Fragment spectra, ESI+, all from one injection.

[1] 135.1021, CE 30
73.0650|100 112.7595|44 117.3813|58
Ion formula C6H15O3+; adduct and structure open. This scan alone may not settle the call. Much of the strong signal is not assigned to this ion. Retention time: 0.3 min.

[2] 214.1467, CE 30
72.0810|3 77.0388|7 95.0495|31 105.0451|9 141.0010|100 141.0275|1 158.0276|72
Unknown. The spectrum may be mixed. Retention time: 0.3 min.

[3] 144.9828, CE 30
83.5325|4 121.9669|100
Reads as inorganic or metal-containing ion. This scan alone may not settle the call. Retention time: 0.3 min.

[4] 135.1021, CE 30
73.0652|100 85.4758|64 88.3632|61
Ion formula C6H15O3+; adduct and structure open. This scan alone may not settle the call. Much of the strong signal is not assigned to this ion. Retention time: 0.3 min.

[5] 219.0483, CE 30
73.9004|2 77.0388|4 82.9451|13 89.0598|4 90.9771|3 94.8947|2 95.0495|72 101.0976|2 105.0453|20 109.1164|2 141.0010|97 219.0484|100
[M+H]+ of C12H10O2S, probably Diphenylsulfone, O=S(=O)(c1ccccc1)c1ccccc1. Likely class: Benzene and substituted derivatives. Retention time: 0.3 min.
Possible structures for C12H10O2S [M+H]+ (probability): Diphenylsulfone, O=S(=O)(c1ccccc1)c1ccccc1, p=88%; something else, p=12%
Fragment ions: 219.0484: C12H11O2S+ (precursor); 141.0010: C6H5O2S+ (piece *S(=O)(=O)c1ccccc1); 95.0495: C6H7O+; 77.0388: C6H5+ phenyl

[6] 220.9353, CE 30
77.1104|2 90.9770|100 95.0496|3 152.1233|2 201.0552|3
Reads as inorganic or metal-containing ion. Retention time: 0.4 min.

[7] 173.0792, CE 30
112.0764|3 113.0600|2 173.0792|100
Ion formula C6H14NaO4+; adduct and structure open. This ion alone may not settle the call. Retention time: 0.4 min.

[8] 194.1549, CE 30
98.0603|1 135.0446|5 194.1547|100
Best ion formula, uncertain: C12H20NO+. This ion alone may not settle the call. Retention time: 0.4 min.

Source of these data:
Sample origin: Homo sapiens
MS platform: Thermo Q Exactive Plus Orbitrap
This injection: material: jejunum lumen supernatant; method: CSH, positive mode; time: time point 12; factor: Time point 12
Title: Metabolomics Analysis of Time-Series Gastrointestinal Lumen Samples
